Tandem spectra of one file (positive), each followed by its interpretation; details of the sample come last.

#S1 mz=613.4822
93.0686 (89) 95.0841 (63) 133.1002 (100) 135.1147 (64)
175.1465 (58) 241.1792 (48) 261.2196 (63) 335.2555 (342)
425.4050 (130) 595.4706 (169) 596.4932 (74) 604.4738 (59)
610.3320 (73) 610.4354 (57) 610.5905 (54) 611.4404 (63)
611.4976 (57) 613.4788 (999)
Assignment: Composition C39H65O5+; not identified further. Elutes at 12.3 min.

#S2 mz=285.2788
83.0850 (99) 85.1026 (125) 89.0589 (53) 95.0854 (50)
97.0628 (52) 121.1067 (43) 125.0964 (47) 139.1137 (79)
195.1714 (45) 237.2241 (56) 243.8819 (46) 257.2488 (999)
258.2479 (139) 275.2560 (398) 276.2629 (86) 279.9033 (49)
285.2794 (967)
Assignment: Composition C18H37O2+; not identified further. Elutes at 12.2 min.

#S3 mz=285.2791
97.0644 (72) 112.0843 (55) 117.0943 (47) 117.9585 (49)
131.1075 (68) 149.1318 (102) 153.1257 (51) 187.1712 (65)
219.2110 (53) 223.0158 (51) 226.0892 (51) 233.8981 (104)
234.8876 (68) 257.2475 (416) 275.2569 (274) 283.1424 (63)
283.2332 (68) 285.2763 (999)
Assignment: Mass differences fit C2H4 to 257.2475. Elutes at 12.2 min.

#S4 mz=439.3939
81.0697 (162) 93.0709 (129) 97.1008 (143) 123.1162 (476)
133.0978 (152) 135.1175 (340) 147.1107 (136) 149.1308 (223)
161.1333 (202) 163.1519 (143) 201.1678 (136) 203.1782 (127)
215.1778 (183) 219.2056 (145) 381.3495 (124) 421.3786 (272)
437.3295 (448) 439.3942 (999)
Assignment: Tentative composition C31H51O+. Elutes at 12.3 min.

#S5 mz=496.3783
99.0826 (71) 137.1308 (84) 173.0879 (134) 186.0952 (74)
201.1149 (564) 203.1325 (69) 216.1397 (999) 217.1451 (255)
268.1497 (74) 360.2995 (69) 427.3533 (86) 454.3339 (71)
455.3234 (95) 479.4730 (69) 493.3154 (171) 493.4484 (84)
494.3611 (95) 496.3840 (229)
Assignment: Tentative composition C32H50NO3+. A better scan would help confirm this. Elutes at 12.4 min.

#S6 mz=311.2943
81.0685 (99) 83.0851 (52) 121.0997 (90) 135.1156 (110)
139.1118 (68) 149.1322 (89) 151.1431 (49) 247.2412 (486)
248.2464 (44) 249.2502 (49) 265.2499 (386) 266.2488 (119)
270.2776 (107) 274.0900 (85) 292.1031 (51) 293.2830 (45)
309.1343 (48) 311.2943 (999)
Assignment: Probably FA 18:1 ethyl ester, C20H38O2, as [M+H]+. Elutes at 12.3 min.

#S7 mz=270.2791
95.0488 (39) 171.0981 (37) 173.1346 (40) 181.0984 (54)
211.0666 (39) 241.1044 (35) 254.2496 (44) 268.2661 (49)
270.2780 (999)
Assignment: Tentative composition C17H36NO+. A better scan would help confirm this. Elutes at 12.3 min.

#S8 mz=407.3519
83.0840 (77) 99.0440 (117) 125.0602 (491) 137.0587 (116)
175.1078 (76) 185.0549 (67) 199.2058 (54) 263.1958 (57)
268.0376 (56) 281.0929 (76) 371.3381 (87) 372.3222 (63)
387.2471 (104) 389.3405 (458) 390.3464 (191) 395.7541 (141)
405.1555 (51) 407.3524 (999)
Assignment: Likely formula C26H46O3 ([M+H]+, ion C26H47O3+). Elutes at 12.3 min.
Ranked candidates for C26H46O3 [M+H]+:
  2-heptadecyl-4-hydroxy-2,3,4,6,7,8-hexahydrochromen-5-one, CCCCCCCCCCCCCCCCCC1CC(O)C2=C(CCCC2=O)O1: 0.38
  CCC1C(O)C2C(C)CCC(C(C)CCC(=O)O)CCCC2C2(C)CCCCC12: 0.03
  other: 0.59
Annotated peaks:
  99.0440 C5H7O2+
  125.0602 C7H9O2+
  137.0587 C8H9O2+
  199.2058 C13H27O+
  389.3405 C26H45O2+ (loss of H2O)
  407.3524 C26H47O3+ precursor

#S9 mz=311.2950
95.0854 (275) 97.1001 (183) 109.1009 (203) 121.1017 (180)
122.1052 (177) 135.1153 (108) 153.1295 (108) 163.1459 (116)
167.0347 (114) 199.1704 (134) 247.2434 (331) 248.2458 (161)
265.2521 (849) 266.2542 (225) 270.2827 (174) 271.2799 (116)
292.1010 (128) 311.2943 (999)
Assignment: Likely formula C20H38O2 ([M+H]+, ion C20H39O2+). Elutes at 12.3 min.

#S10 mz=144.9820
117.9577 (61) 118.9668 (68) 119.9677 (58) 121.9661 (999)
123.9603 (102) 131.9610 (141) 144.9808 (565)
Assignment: Likely inorganic or metal-containing ion. Elutes at 12.1 min.

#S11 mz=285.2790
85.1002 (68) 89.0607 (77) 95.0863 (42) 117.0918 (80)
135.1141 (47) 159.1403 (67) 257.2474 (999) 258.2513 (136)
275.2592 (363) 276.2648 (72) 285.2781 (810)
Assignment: Tentatively ethyl hexadecanoate, CCCCCCCCCCCCCCCC(=O)OCC or a related isomer (C18H36O2, [M+H]+). Class: Fatty Acyls. A better scan would help confirm this. Elutes at 12.2 min.
Ranked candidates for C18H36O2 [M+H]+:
  ethyl hexadecanoate, CCCCCCCCCCCCCCCC(=O)OCC: 0.54
  other: 0.46
Annotated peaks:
  85.1002 C6H13+
  95.0863 C7H11+
  117.0918 C6H13O2+
  257.2474 C16H33O2+ (loss of C2H4)
  285.2781 C18H37O2+ precursor

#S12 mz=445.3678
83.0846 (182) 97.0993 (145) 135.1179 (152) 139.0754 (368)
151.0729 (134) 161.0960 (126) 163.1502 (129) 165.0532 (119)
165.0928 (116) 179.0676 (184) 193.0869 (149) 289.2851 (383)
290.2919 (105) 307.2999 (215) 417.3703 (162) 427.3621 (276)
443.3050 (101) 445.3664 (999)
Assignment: Tentative composition C29H49O3+. Elutes at 12.3 min.

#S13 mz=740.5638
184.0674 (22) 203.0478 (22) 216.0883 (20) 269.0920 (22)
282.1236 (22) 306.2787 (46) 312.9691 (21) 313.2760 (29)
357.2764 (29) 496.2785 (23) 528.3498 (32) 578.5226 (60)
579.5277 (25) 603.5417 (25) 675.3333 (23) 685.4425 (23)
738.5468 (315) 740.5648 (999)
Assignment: Tentative composition C40H79NNaO9+. A better scan would help confirm this. Elutes at 12.1 min.

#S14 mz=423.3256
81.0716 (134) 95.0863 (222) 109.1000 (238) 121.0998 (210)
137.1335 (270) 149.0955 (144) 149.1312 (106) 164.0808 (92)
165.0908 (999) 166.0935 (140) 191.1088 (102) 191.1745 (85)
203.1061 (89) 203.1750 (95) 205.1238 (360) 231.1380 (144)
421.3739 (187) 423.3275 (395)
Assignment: Composition C29H43O2+; not identified further. A better scan would help confirm this. Elutes at 12.2 min.

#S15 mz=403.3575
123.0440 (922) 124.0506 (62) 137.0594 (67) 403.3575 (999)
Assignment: Composition C27H47O2+; not identified further. A better scan would help confirm this. Elutes at 12.2 min.
Ranked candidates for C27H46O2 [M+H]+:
  icosyl benzoate, CCCCCCCCCCCCCCCCCCCCOC(=O)c1ccccc1: 0.12
  2-octyldodecyl benzoate, CCCCCCCCCCC(CCCCCCCC)COC(=O)c1ccccc1: 0.03
  other: 0.85
Annotated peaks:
  123.0440 C7H7O2+
  137.0594 C8H9O2+
  403.3575 C27H47O2+ precursor

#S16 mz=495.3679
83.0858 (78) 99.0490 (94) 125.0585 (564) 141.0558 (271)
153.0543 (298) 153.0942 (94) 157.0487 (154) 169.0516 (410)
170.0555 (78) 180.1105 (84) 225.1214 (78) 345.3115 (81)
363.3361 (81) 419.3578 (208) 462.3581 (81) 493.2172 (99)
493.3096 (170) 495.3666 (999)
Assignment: Tentative composition C29H51O6+. A better scan would help confirm this. Elutes at 12.3 min.

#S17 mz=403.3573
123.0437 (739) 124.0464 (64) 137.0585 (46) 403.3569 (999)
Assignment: Composition C27H47O2+; not identified further. A better scan would help confirm this. Elutes at 12.2 min.
Ranked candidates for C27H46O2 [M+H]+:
  icosyl benzoate, CCCCCCCCCCCCCCCCCCCCOC(=O)c1ccccc1: 0.12
  2-octyldodecyl benzoate, CCCCCCCCCCC(CCCCCCCC)COC(=O)c1ccccc1: 0.03
  other: 0.85
Annotated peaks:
  123.0437 C7H7O2+

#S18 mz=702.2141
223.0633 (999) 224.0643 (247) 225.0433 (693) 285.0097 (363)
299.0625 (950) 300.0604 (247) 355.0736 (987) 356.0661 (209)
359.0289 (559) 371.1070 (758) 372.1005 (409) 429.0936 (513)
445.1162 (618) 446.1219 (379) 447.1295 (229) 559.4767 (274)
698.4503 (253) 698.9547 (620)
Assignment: Likely siloxane background ion. Elutes at 12.2 min.

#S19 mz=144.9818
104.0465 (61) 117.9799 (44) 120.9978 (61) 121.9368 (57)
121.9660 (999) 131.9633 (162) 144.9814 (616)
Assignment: Likely inorganic or metal-containing ion. Elutes at 12.2 min.

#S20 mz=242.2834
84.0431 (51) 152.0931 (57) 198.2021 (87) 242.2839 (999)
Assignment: Tentative composition C16H36N+. A better scan would help confirm this. Elutes at 12.1 min.

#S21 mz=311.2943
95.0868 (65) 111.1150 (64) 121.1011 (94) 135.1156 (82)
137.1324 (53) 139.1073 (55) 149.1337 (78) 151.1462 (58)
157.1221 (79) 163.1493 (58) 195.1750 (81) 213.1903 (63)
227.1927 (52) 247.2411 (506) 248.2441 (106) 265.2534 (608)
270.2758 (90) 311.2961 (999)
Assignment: Mass differences fit C2H6O to 265.2534. Low-mass fragments fit 157.1221 C9H17O2+, 137.1324 C10H17+. Elutes at 12.3 min.

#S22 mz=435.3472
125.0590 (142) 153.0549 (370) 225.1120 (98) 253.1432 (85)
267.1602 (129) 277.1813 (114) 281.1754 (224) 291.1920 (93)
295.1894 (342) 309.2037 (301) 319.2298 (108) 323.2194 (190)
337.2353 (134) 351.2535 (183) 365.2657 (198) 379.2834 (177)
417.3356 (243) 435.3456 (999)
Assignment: Tentative composition C27H47O4+. Elutes at 12.1 min.

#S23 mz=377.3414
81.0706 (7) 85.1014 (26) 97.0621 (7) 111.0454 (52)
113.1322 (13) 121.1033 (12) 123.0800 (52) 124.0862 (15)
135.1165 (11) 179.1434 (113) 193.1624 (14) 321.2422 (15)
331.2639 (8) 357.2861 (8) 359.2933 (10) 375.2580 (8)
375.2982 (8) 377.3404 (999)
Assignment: Likely formula C25H44O2 ([M+H]+, ion C25H45O2+). Elutes at 12.1 min.
Ranked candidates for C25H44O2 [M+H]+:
  4-nonadecoxyphenol, CCCCCCCCCCCCCCCCCCCOc1ccc(O)cc1: 0.31
  3-nonadecoxyphenol, CCCCCCCCCCCCCCCCCCCOc1cccc(O)c1: 0.16
  5-butyl-1-ethoxy-5-(2-undecoxyethenyl)cyclohexa-1,3-diene, CCCCCCCCCCCOC=CC1(CCCC)C=CC=C(OCC)C1: 0.05
  other: 0.48
Annotated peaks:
  81.0706 C6H9+
  85.1014 C6H13+
  113.1322 C8H17+
  123.0800 C8H11O+
  135.1165 C10H15+
  179.1434 C12H19O+
  377.3404 C25H45O2+ precursor

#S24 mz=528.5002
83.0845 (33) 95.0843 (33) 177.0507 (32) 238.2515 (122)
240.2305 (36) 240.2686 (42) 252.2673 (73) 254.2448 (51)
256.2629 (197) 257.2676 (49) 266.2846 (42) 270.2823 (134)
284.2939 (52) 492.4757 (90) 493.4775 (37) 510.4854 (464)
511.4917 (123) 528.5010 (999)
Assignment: Composition C32H66NO4+; not identified further. A better scan would help confirm this. Elutes at 12.4 min.

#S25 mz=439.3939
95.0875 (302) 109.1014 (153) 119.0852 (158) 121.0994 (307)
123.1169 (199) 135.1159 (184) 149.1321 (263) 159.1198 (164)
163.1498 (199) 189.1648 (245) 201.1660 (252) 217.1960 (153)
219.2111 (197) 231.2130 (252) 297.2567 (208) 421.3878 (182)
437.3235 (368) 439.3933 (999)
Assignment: Composition C31H51O+; not identified further. A better scan would help confirm this. Elutes at 12.3 min.

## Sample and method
Organism: Mus musculus
Acquired on: maXis
Preparation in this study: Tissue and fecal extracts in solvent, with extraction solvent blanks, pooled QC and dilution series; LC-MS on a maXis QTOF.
Dataset: CalTech murine model autism study
MassIVE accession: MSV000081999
